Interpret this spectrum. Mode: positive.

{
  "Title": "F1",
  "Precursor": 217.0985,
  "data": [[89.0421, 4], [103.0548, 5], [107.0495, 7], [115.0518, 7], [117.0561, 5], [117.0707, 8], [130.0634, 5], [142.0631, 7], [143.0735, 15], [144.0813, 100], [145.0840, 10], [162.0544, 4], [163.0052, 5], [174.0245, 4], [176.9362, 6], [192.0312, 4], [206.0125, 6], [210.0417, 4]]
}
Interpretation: Ion C12H13N2O2+, likely [M+H]+ of C12H12N2O2; structure open. Likely class: Indoles and derivatives. Estimated probability 0.84. Observed at 90 s.
Fragment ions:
103.0548: C8H7+
107.0495: C7H7O+
115.0518: C4H7N2O2+
117.0707: C9H9+
144.0813: C10H10N+
162.0544: C9H8NO2+

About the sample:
Species: Mus musculus
MS platform: maXis
Time: day of treatment: d3
Method: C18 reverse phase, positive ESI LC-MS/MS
Material: feces
Treatment stage: Treatment
Treatment: pHMO in drinking water
